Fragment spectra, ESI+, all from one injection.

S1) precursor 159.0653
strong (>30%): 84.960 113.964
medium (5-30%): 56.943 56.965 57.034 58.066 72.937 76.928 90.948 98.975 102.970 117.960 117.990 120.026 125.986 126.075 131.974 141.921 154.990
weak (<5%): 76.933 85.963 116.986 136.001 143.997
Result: Ion formula probably C7H11O4+. The call may need more than this one scan. Much of the strong signal is not assigned to this ion. tR 15 s.

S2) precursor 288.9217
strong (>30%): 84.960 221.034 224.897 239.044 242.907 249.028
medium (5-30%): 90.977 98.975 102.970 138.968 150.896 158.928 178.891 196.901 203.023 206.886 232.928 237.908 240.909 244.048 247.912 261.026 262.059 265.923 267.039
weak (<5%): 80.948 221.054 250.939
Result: Likely inorganic or metal-containing ion. tR 15 s.

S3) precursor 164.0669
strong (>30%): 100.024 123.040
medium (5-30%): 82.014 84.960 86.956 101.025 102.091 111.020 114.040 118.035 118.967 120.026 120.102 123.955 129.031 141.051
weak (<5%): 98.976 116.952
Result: Likely magnesium adduct ion: MgC6H10N3O+. tR 14 s.

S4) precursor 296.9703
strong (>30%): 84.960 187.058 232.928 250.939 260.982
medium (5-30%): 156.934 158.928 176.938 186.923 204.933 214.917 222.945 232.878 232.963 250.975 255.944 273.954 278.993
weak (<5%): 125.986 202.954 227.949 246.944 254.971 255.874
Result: Likely inorganic or metal-containing ion. tR 15 s.

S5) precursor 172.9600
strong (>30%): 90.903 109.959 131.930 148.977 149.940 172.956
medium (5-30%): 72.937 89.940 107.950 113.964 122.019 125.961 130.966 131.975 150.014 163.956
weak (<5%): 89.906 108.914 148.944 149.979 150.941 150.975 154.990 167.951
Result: Likely inorganic or metal-containing ion. tR 11 s.

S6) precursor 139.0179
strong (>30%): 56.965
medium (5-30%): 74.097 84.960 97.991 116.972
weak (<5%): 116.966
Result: Likely inorganic or metal-containing ion. tR 14 s.

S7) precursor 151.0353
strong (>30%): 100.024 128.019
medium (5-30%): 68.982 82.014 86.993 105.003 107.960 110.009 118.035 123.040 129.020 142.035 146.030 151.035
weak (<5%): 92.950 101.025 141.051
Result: Likely magnesium adduct ion: MgC5H7N2O2+. tR 14 s.

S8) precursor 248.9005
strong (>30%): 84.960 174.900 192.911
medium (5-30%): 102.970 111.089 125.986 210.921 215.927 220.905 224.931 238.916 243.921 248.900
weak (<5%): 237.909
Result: Likely inorganic or metal-containing ion. tR 13 s.

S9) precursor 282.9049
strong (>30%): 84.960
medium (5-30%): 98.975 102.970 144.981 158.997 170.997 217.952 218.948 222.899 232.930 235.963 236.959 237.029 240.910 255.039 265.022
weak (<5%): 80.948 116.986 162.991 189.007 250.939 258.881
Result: Likely inorganic or metal-containing ion. This scan alone may not settle the call. tR 14 s.

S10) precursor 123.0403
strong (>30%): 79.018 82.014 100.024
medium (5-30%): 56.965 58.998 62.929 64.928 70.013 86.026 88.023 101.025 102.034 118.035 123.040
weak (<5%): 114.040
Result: Likely magnesium adduct ion: MgC4H7N2O+. This scan alone may not settle the call. tR 13 s.

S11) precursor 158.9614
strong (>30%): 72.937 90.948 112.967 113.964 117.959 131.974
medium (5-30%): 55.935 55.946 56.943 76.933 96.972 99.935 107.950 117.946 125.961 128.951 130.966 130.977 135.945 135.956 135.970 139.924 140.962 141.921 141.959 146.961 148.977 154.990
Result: Likely inorganic or metal-containing ion. tR 11 s.

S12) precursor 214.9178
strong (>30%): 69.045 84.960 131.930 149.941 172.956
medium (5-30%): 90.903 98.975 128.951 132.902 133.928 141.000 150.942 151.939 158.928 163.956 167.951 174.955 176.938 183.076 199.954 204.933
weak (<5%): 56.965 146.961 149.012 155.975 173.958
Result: Likely inorganic or metal-containing ion. This scan alone may not settle the call. tR 16 s.

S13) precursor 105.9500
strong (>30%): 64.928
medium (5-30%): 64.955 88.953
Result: Likely inorganic or metal-containing ion. tR 10 s.

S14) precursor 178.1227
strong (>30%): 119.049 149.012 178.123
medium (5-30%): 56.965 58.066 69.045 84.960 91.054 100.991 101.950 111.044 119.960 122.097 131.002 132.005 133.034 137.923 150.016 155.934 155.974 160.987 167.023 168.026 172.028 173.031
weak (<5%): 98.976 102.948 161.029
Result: C11H16NO+; most likely C11H15NO as [M+H]+. No structure assigned. tR 15 s.

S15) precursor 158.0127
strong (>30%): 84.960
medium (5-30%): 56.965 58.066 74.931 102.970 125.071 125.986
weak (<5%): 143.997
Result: Likely calcium adduct ion: CaC4H8NO3+. tR 15 s.

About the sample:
Mass spectrometer: Q Exactive
Study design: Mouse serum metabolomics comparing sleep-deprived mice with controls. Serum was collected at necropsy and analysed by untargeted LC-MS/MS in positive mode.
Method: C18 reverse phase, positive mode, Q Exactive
Run type: blank
Title: ONR Primary - plasma
